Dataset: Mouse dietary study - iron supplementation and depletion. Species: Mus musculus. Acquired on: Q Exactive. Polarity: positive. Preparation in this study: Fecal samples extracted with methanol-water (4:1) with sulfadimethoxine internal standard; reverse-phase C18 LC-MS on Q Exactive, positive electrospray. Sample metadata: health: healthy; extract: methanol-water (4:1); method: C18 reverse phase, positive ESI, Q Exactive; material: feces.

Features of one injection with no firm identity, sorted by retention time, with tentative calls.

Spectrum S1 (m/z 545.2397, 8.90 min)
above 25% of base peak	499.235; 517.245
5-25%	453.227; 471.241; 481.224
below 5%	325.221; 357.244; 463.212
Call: Neutral losses: CO to 517.245, CH2O2 to 499.235, CH2O2 + H2O to 481.224, C2H2O3 to 471.241.

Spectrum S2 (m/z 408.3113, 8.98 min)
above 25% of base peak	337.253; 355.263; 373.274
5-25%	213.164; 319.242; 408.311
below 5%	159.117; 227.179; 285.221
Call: [M+NH4]+ of C24H38O4; probably 7alpha-hydroxy-3-oxo-5beta-cholan-24-oate, CC(CCC(=O)O)C1CCC2C3C(O)CC4CC(=O)CCC4(C)C3CCC12C or a near isomer. Class: Steroids and steroid derivatives.
Chance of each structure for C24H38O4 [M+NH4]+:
- 12alpha-hydroxy-3-oxo-5beta-cholan-24-oate, CC(CCC(=O)O)C1CCC2C3CCC4CC(=O)CCC4(C)C3CC(O)C12C (0.28)
- 7alpha-hydroxy-3-oxo-5beta-cholan-24-oate, CC(CCC(=O)O)C1CCC2C3C(O)CC4CC(=O)CCC4(C)C3CCC12C (0.21)
- CC(CCC(=O)O)C1CCC2C3CC(=O)C4CC(O)CCC4(C)C3CCC12C (0.03)
- other (0.48)
Assigned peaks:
- m/z 213.164 C16H21+
- m/z 319.242 C24H31+ loss of H11NO4
- m/z 337.253 C24H33O+ loss of H9NO3
- m/z 355.263 C24H35O2+ loss of 2 H2O + NH3
- m/z 373.274 C24H37O3+ loss of H2O + NH3
- m/z 408.311 C24H42NO4+ precursor

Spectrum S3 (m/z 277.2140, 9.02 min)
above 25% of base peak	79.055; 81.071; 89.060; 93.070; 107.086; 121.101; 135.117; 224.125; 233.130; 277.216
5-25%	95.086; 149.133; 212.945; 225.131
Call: Best ion formula, uncertain: C18H29O2+.
Assigned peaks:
- m/z 79.055 C6H7+
- m/z 81.071 C6H9+
- m/z 93.070 C7H9+
- m/z 95.086 C7H11+
- m/z 107.086 C8H11+
- m/z 121.101 C9H13+
- m/z 135.117 C10H15+
- m/z 149.133 C11H17+
- m/z 277.216 C18H29O2+ precursor

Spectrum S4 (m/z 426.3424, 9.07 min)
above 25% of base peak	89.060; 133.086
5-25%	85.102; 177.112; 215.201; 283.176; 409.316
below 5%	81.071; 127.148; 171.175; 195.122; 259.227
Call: [M+NH4]+ of C21H44O7; best candidate, uncertain: CCCCCCCCCOCCOCCOCCOCCOCCOCCO. Class: Organooxygen compounds.
Chance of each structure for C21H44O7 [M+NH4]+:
- CCCCCCCCCOCCOCCOCCOCCOCCOCCO (0.66)
- other (0.34)
Assigned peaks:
- m/z 85.102 C6H13+
- m/z 89.060 C4H9O2+
- m/z 127.148 C9H19+
- m/z 133.086 C6H13O3+
- m/z 177.112 C8H17O4+
- m/z 215.201 C13H27O2+
- m/z 283.176 C12H27O7+
- m/z 409.316 C21H45O7+ loss of NH3

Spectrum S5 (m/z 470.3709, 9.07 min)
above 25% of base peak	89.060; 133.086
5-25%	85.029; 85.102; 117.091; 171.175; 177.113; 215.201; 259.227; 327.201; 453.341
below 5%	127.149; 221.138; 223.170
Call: [M+NH4]+ of C23H48O8; best candidate, uncertain: CCCCCCCCCOCCOCCOCCOCCOCCOCCOCCO. Class: Organooxygen compounds.
Chance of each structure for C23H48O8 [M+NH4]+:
- CCCCCCCCCOCCOCCOCCOCCOCCOCCOCCO (0.61)
- other (0.39)
Assigned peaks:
- m/z 85.029 C4H5O2+
- m/z 85.102 C6H13+
- m/z 89.060 C4H9O2+
- m/z 117.091 C6H13O2+
- m/z 127.149 C9H19+
- m/z 133.086 C6H13O3+
- m/z 171.175 C11H23O+
- m/z 177.113 C8H17O4+
- m/z 215.201 C13H27O2+
- m/z 221.138 C10H21O5+
- m/z 327.201 C14H31O8+
- m/z 453.341 C23H49O8+ loss of NH3

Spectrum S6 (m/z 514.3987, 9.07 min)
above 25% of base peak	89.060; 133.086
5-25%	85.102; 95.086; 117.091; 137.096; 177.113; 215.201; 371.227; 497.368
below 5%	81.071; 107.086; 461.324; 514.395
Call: [M+NH4]+ of C25H52O9; best candidate, uncertain: CCCCCCCCCOCCOCCOCCOCCOCCOCCOCCOCCO. Class: Organooxygen compounds.
Chance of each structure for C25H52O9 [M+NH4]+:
- CCCCCCCCCOCCOCCOCCOCCOCCOCCOCCOCCO (0.63)
- other (0.37)
Assigned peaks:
- m/z 81.071 C6H9+
- m/z 85.102 C6H13+
- m/z 89.060 C4H9O2+
- m/z 95.086 C7H11+
- m/z 107.086 C8H11+
- m/z 117.091 C6H13O2+
- m/z 133.086 C6H13O3+
- m/z 137.096 C9H13O+
- m/z 177.113 C8H17O4+
- m/z 215.201 C13H27O2+
- m/z 371.227 C16H35O9+
- m/z 497.368 C25H53O9+ loss of NH3
- m/z 514.395 C25H56NO9+ precursor

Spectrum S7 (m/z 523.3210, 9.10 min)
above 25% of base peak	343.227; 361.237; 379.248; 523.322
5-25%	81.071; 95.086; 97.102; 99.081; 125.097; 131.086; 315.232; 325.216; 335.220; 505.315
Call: Fragments with one fitting formula: 131.086 C10H11+, 125.097 C8H13O+, 99.081 C6H11O+, 97.102 C7H13+, 95.086 C7H11+, 81.071 C6H9+.

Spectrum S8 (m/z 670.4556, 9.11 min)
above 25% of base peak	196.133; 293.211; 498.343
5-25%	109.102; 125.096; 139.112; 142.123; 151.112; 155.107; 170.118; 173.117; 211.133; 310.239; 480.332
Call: Ranked ion formulas (unconfirmed): C36H64NO10+ (100% of fragment height). Under C36H64NO10+: assigned ions: 498.343 C27H48NO7+, 480.332 C27H46NO6+, 310.239 C18H32NO3+, 293.211 C18H29O3+, 211.133 C12H19O3+, 196.133 C11H18NO2+, 173.117 C9H17O3+, 170.118 C9H16NO2+, 155.107 C9H15O2+, 151.112 C10H15O+, 142.123 C8H16NO+, 139.112 C9H15O+, 125.096 C8H13O+, 109.102 C8H13+.

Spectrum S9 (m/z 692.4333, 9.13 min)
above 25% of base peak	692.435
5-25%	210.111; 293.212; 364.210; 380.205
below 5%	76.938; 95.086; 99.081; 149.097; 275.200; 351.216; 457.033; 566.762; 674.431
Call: Fragments with one fitting formula: 149.097 C10H13O+, 99.081 C6H11O+, 95.086 C7H11+.

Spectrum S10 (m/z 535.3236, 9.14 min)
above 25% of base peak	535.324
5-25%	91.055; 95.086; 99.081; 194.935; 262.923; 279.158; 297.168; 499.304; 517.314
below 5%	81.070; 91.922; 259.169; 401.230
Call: Ion C28H48NaO8+, likely [M+Na]+ of C28H48O8; structure open. This scan alone may not settle the call.
Assigned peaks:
- m/z 81.070 C6H9+
- m/z 91.055 C7H7+
- m/z 95.086 C7H11+
- m/z 99.081 C6H11O+
- m/z 259.169 C17H23O2+
- m/z 279.158 C14H24NaO4+
- m/z 297.168 C14H26NaO5+
- m/z 401.230 C22H34NaO5+
- m/z 517.314 C28H46NaO7+ loss of H2O
- m/z 535.324 C28H48NaO8+ precursor

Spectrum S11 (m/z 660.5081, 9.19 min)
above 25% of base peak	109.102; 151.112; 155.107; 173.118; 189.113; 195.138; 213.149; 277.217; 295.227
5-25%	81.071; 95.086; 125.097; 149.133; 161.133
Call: Fragments with one fitting formula: 161.133 C12H17+, 149.133 C11H17+, 125.097 C8H13O+, 109.102 C8H13+, 95.086 C7H11+, 81.071 C6H9+. Ranked ion formulas (unconfirmed): C36H70NO9+ (100% of fragment height).

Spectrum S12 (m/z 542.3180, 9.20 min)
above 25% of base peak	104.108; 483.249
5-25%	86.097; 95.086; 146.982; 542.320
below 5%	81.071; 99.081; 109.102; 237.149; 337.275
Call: Fragments with one fitting formula: 104.108 C5H14NO+, 95.086 C7H11+, 86.097 C5H12N+.

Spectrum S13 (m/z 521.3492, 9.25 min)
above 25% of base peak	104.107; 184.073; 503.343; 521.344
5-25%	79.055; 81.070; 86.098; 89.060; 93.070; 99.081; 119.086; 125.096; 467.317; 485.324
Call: Neutral losses: 3 H2O to 467.317. Fragments with one fitting formula: 119.086 C9H11+, 104.107 C5H14NO+, 99.081 C6H11O+, 93.070 C7H9+, 89.060 C4H9O2+, 86.098 C5H12N+, 81.070 C6H9+, 79.055 C6H7+.

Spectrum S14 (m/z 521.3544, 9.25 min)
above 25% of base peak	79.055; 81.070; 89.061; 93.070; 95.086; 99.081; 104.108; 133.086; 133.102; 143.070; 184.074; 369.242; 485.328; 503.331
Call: Fragments with one fitting formula: 133.102 C10H13+, 104.108 C5H14NO+, 99.081 C6H11O+, 95.086 C7H11+, 93.070 C7H9+, 89.061 C4H9O2+, 81.070 C6H9+, 79.055 C6H7+.

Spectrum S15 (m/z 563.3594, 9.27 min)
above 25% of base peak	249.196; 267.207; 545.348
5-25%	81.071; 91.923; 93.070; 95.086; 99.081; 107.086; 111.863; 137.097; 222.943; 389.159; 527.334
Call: Neutral losses: H2O to 545.348. Fragments with one fitting formula: 137.097 C9H13O+, 107.086 C8H11+, 99.081 C6H11O+, 95.086 C7H11+, 93.070 C7H9+, 81.071 C6H9+. Ranked ion formulas (unconfirmed): C33H47N4O4+ (71% of fragment height).

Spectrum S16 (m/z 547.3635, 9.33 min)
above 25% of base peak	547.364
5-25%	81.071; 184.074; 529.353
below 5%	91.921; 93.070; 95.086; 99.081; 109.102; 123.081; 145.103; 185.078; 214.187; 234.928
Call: Neutral losses: H2O to 529.353. Fragments with one fitting formula: 123.081 C8H11O+, 109.102 C8H13+, 99.081 C6H11O+, 95.086 C7H11+, 93.070 C7H9+, 81.071 C6H9+.

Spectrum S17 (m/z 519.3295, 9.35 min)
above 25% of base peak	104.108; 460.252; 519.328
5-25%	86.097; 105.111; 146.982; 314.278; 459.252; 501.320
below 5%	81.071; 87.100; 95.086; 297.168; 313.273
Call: Neutral losses: H2O to 501.320. Fragments with one fitting formula: 104.108 C5H14NO+, 95.086 C7H11+, 86.097 C5H12N+.

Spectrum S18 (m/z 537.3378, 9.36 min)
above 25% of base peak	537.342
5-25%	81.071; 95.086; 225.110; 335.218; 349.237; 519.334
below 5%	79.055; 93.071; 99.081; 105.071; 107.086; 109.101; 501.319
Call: Best ion formula, uncertain: C28H50NaO8+. This scan alone may not settle the call.
Assigned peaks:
- m/z 79.055 C6H7+
- m/z 81.071 C6H9+
- m/z 93.071 C7H9+
- m/z 95.086 C7H11+
- m/z 99.081 C6H11O+
- m/z 105.071 C8H9+
- m/z 107.086 C8H11+
- m/z 109.101 C8H13+
- m/z 225.110 C10H18NaO4+
- m/z 519.334 C28H48NaO7+ loss of H2O
- m/z 537.342 C28H50NaO8+ precursor

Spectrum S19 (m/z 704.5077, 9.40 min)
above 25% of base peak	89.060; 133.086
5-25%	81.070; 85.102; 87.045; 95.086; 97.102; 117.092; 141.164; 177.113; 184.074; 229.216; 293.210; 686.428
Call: Fragments with one fitting formula: 141.164 C10H21+, 117.092 C6H13O2+, 97.102 C7H13+, 95.086 C7H11+, 89.060 C4H9O2+, 87.045 C4H7O2+, 85.102 C6H13+, 81.070 C6H9+.

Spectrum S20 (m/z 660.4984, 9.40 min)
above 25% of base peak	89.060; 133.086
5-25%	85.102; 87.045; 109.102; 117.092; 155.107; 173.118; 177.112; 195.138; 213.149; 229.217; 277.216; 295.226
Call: Fragments with one fitting formula: 173.118 C9H17O3+, 117.092 C6H13O2+, 109.102 C8H13+, 89.060 C4H9O2+, 87.045 C4H7O2+, 85.102 C6H13+.

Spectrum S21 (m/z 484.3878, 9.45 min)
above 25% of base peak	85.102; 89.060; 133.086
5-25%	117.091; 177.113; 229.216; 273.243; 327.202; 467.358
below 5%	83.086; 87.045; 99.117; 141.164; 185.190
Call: [M+NH4]+ of C24H50O8; a weak lead is CCCCCCCCCCOCCOCCOCCOCCOCCOCCOCCO or something close to it. Class: Organooxygen compounds.
Chance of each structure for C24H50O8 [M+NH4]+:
- CCCCCCCCCCOCCOCCOCCOCCOCCOCCOCCO (0.66)
- other (0.34)
Assigned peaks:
- m/z 83.086 C6H11+
- m/z 85.102 C6H13+
- m/z 89.060 C4H9O2+
- m/z 117.091 C6H13O2+
- m/z 133.086 C6H13O3+
- m/z 177.113 C8H17O4+
- m/z 229.216 C14H29O2+
- m/z 327.202 C14H31O8+
- m/z 467.358 C24H51O8+ loss of NH3

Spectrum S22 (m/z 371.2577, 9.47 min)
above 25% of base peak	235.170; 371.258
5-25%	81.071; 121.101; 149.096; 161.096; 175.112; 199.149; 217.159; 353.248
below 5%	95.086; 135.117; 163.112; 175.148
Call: Likely 3-oxochola-4,6-dien-24-oate, CC(CCC(=O)O)C1CCC2C3C=CC4=CC(=O)CCC4(C)C3CCC12C (C24H34O3, [M+H]+). Class: Steroids and steroid derivatives.
Chance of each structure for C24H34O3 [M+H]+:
- 3-oxochola-4,6-dien-24-oate, CC(CCC(=O)O)C1CCC2C3C=CC4=CC(=O)CCC4(C)C3CCC12C (0.85)
- C=CCC1CC2=CC(=O)CCC2(C)C2CCC3(C)C(CC(=O)O)CCC3C12 (0.03)
- other (0.12)
Assigned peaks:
- m/z 81.071 C6H9+
- m/z 95.086 C7H11+
- m/z 121.101 C9H13+
- m/z 135.117 C10H15+
- m/z 149.096 C10H13O+
- m/z 161.096 C11H13O+
- m/z 163.112 C11H15O+
- m/z 175.112 C12H15O+
- m/z 175.148 C13H19+
- m/z 199.149 C15H19+
- m/z 217.159 C15H21O+
- m/z 235.170 C15H23O2+
- m/z 353.248 C24H33O2+ loss of H2O
- m/z 371.258 C24H35O3+ precursor

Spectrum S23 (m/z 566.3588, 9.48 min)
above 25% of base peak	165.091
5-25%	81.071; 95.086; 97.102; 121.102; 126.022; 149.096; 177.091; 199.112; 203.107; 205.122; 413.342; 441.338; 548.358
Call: Fragments with one fitting formula: 121.102 C9H13+, 97.102 C7H13+, 95.086 C7H11+, 81.071 C6H9+. Ranked ion formulas (unconfirmed): C33H48N3O5+ (91% of fragment height).

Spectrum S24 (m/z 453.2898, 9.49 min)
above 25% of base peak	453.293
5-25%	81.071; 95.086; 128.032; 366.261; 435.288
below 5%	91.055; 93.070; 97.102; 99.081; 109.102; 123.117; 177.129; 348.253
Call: Fragments with one fitting formula: 123.117 C9H15+, 109.102 C8H13+, 99.081 C6H11O+, 97.102 C7H13+, 95.086 C7H11+, 93.070 C7H9+, 91.055 C7H7+, 81.071 C6H9+.

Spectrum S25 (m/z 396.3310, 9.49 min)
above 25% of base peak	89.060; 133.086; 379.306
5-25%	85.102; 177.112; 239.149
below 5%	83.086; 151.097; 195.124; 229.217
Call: [M+NH4]+ of C20H42O6; a weak lead is 2-[2-[2-[2-(2-decoxyethoxy)ethoxy]ethoxy]ethoxy]ethanol, CCCCCCCCCCOCCOCCOCCOCCOCCO or something close to it. Class: Organooxygen compounds.
Chance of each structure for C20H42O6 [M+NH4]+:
- 2-[2-[2-[2-(2-decoxyethoxy)ethoxy]ethoxy]ethoxy]ethanol, CCCCCCCCCCOCCOCCOCCOCCOCCO (0.56)
- CCCCC(C)CCCCOCCOCCOCCOCCOCCO (0.06)
- CCCCCC(CCC)COCCOCCOCCOCCOCCO (0.04)
- other (0.34)
Assigned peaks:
- m/z 85.102 C6H13+
- m/z 89.060 C4H9O2+
- m/z 133.086 C6H13O3+
- m/z 151.097 C6H15O4+
- m/z 177.112 C8H17O4+
- m/z 195.124 C8H19O5+
- m/z 239.149 C10H23O6+
- m/z 379.306 C20H43O6+ loss of NH3

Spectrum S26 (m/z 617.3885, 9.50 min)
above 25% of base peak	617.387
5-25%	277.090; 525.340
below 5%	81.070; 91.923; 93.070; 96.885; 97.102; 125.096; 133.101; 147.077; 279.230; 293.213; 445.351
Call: Best ion formula, uncertain: C30H58NaO11+.
Assigned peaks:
- m/z 81.070 C6H9+
- m/z 93.070 C7H9+
- m/z 97.102 C7H13+
- m/z 133.101 C10H13+
- m/z 277.090 C9H18NaO8+
- m/z 279.230 C16H32NaO2+
- m/z 293.213 C18H29O3+
- m/z 525.340 C27H50NaO8+ loss of C3H8O3
- m/z 617.387 C30H58NaO11+ precursor

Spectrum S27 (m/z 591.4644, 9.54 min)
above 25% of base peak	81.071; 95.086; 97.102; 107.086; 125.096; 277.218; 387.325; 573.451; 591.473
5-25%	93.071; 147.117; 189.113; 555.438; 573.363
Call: Ranked ion formulas (unconfirmed): C36H63O6+ (81% of fragment height). Top candidate: [M+H]+ of C36H62O6. Under C36H63O6+: main product ions: 573.451 C36H61O5+, 387.325 C26H43O2+, 277.218 C18H29O2+, 189.113 C9H17O4+, 147.117 C11H15+, 125.096 C8H13O+, 107.086 C8H11+, 97.102 C7H13+, 95.086 C7H11+, 93.071 C7H9+, 81.071 C6H9+.

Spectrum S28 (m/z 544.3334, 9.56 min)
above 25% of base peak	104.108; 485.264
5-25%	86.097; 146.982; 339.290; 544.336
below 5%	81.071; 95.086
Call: Fragments with one fitting formula: 104.108 C5H14NO+, 86.097 C5H12N+.

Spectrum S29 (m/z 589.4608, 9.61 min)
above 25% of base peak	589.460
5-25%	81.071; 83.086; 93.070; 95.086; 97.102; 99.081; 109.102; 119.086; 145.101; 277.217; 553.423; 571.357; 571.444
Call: Fragments with one fitting formula: 145.101 C11H13+, 119.086 C9H11+, 109.102 C8H13+, 99.081 C6H11O+, 97.102 C7H13+, 95.086 C7H11+, 93.070 C7H9+, 83.086 C6H11+, 81.071 C6H9+.
